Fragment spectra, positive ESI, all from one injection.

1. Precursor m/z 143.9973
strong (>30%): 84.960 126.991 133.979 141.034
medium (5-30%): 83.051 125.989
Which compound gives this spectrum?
Reads as inorganic or metal-containing ion. This scan alone may not settle the call. Estimated probability 0.67. Observed at 1.1 min.

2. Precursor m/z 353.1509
strong (>30%): 219.051 237.065 [C14H9N2O2+] 307.106 [C18H15N2O3+ (loss of C2H6O)] 307.146 [C19H19N2O2+ (loss of CH2O2)]
medium (5-30%): 112.992 115.006 157.082 191.063 207.057 [C13H7N2O+] 209.069 [C13H9N2O+] 219.084 220.061 [C11H10NO4+] 238.068 263.019 263.080 [C16H11N2O2+ (loss of C4H10O2)] 308.111 353.150 [precursor]
weak (<5%): 151.031 173.050 255.058 264.089 309.129
Identity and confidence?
Ion formula probably C20H21N2O4+. Estimated probability 0.71. Observed at 0.9 min.

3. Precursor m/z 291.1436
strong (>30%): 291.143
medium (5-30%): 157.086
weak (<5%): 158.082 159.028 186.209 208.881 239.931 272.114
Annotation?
Ion formula probably C11H24NaO7+. Another ion of the same compound would help confirm this. Estimated probability 0.57. Observed at 0.8 min.

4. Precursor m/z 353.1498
strong (>30%): 219.054 237.066 [C14H9N2O2+] 307.103
medium (5-30%): 157.086 [C8H13O3+] 171.030 173.055 [C6H9N2O4+] 191.062 [C13H7N2+] 238.061 251.089 263.089 307.138 308.103 308.151 353.152 [precursor]
weak (<5%): 195.137 197.005 239.078 268.077 [C19H10NO+ (loss of CH11NO3)] 274.061 315.016 326.893 330.888
Best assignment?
C20H21N2O4+; most likely C20H20N2O4 as [M+H]+. No structure assigned. This scan alone may not settle the call. Estimated probability 0.71. Observed at 0.9 min.

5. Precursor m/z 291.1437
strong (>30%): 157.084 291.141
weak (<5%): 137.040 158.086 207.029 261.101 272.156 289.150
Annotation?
Ion formula probably C11H24NaO7+. Another ion of the same compound would help confirm this. Estimated probability 0.51. Observed at 0.8 min.

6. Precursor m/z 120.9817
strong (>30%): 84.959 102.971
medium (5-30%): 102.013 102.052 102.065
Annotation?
Reads as calcium adduct ion (CaCH5O4+). This scan alone may not settle the call. Estimated probability 0.80. Observed at 1.0 min.

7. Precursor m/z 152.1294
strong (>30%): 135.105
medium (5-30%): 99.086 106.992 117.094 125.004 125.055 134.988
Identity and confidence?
The ion is C6H18NO3+. This scan alone may not settle the call. Observed at 1.1 min.

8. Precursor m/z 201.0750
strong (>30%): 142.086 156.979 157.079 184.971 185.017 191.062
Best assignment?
Reads as inorganic or metal-containing ion. This scan alone may not settle the call. Estimated probability 0.78. Observed at 1.0 min.

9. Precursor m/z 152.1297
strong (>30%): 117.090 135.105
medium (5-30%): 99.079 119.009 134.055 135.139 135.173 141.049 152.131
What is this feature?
The ion is C6H18NO3+. This scan alone may not settle the call. Observed at 0.9 min.

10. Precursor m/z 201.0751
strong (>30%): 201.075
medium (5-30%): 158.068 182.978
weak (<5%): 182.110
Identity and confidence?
Reads as inorganic or metal-containing ion. This scan alone may not settle the call. Estimated probability 0.78. Observed at 1.0 min.

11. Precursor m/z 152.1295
strong (>30%): 117.091 [C6H13O2+ (loss of H2O + NH3)] 135.106
medium (5-30%): 124.086 125.005 135.066 149.008 152.127 [precursor]
weak (<5%): 97.990
What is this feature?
C6H18NO3+; most likely C6H14O3 as [M+NH4]+. No structure assigned. This scan alone may not settle the call. Estimated probability 0.90. Observed at 0.9 min.
Structure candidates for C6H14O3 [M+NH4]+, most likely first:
  2-(2-Ethoxyethoxy)ethanol, CCOCCOCCO, p=25%
  1,1'-oxydi-2-propanol, CC(O)COCC(C)O, p=5%
  3-(3-hydroxypropoxy)propan-1-ol, OCCCOCCCO, p=4%
  something else, p=66%

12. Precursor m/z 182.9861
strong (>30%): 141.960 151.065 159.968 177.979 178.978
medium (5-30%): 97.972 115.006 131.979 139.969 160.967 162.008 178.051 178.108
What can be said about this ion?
Reads as inorganic or metal-containing ion. Estimated probability 0.80. Observed at 1.1 min.

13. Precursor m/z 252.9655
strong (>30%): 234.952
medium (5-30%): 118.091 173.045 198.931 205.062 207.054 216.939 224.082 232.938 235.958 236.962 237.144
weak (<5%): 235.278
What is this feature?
Reads as inorganic or metal-containing ion. Estimated probability 0.80. Observed at 1.0 min.

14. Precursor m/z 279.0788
strong (>30%): 207.054 [C13H7N2O+ (loss of C3H4O2)] 237.066 [C14H9N2O2+ (loss of C2H2O)] 251.081 [C15H11N2O2+ (loss of CO)] 279.077 [precursor]
medium (5-30%): 191.053 209.071 [C13H9N2O+ (loss of C3H2O2)] 212.922 216.990 219.060 225.062 237.096 238.061 252.087 253.961 260.110 267.955
What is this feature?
Ion formula probably C16H11N2O3+. This scan alone may not settle the call. Estimated probability 0.75. Observed at 0.9 min.

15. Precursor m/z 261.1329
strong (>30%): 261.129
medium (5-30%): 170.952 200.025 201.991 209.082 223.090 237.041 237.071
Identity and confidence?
Ion formula probably C10H22NaO6+. Another ion of the same compound would help confirm this. Observed at 1.1 min.

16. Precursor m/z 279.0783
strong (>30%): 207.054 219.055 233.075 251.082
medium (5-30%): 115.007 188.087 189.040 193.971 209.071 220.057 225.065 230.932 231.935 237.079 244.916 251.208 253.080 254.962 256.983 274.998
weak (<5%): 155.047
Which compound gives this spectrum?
Neutral losses: CO to 251.082, CH2O2 to 233.075. Observed at 0.9 min.

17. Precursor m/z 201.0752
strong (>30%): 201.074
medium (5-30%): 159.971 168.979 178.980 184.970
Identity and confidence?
Reads as inorganic or metal-containing ion. This scan alone may not settle the call. Estimated probability 0.78. Observed at 1.0 min.

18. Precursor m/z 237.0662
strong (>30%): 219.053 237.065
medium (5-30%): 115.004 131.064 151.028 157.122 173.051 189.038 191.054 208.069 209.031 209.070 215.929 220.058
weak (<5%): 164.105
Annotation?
Ion formula probably C14H9N2O2+. This scan alone may not settle the call. Observed at 0.8 min.

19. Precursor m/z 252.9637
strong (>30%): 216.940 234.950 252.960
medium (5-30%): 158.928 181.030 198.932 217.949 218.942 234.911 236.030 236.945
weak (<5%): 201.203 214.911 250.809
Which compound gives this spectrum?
Reads as inorganic or metal-containing ion. Estimated probability 0.80. Observed at 1.1 min.

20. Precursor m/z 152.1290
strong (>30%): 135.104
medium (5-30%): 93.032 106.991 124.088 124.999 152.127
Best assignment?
The ion is C6H18NO3+. This scan alone may not settle the call. Observed at 1.0 min.

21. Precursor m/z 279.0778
strong (>30%): 207.057 [C13H7N2O+ (loss of C3H4O2)] 251.080 [C15H11N2O2+ (loss of CO)] 279.074 [precursor]
medium (5-30%): 96.088 145.017 163.032 181.034 191.100 201.212 209.039 218.950 225.068 [C13H9N2O2+ (loss of C3H2O)] 233.066 239.934 252.078
weak (<5%): 191.058 219.053
What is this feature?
Ion formula probably C16H11N2O3+. This scan alone may not settle the call. Estimated probability 0.73. Observed at 0.8 min.

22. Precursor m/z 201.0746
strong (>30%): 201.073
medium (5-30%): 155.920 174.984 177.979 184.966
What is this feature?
Reads as inorganic or metal-containing ion. This scan alone may not settle the call. Estimated probability 0.78. Observed at 1.1 min.

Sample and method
Sample origin: Homo sapiens
Instrument: maXis
Method: C18 reverse phase, ESI positive, maXis
Material: facial skin swab
Clinical group: healthy
Extract: ethanol-water 1:1
Data set: Shiseido skin samples
Repository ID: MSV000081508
